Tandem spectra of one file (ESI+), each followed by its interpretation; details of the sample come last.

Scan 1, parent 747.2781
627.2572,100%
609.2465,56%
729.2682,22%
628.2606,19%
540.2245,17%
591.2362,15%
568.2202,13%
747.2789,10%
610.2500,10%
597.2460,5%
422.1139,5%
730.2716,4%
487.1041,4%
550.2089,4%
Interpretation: Mass differences fit H2O to 729.2682. Candidate ion formulas, none certain: C36H44FN2O14+ (100% of fragment height); C39H43N2O13+ (100% of fragment height). Top candidate: [M+H]+ of C36H43FN2O14. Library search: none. It comes off at 3.8 min.

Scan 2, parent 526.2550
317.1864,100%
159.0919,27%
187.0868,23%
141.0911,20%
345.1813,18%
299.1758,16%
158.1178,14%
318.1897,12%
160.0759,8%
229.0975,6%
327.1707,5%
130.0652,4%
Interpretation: Tentative composition C28H36N3O7+. Estimated probability 0.54. It comes off at 3.8 min.
Assigned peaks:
345.1813 C19H25N2O4+
327.1707 C19H23N2O3+
317.1864 C18H25N2O3+
299.1758 C18H23N2O2+
229.0975 C13H13N2O2+
187.0868 C11H11N2O+
160.0759 C10H10NO+
159.0919 C10H11N2+
158.1178 C8H16NO2+
141.0911 C8H13O2+

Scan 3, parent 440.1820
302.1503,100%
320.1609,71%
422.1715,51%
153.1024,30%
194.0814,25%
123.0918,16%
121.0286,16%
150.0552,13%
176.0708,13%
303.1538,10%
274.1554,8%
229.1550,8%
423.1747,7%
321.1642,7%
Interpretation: Tentative composition C23H26N3O6+. Estimated probability 0.78. It comes off at 3.8 min.
Assigned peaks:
422.1715 C23H24N3O5+
320.1609 C16H22N3O4+
302.1503 C16H20N3O3+
274.1554 C15H20N3O2+
194.0814 C10H12NO3+
176.0708 C10H10NO2+
153.1024 C8H13N2O+
150.0552 C8H8NO2+
123.0918 C7H11N2+
121.0286 C7H5O2+

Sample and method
Organism: Streptomyces sp.
Instrument: Q Exactive
Medium: ISP-2 agar
Method: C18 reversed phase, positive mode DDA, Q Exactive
Extract: methanol
Time: 14 days
Material: culture extract
Study: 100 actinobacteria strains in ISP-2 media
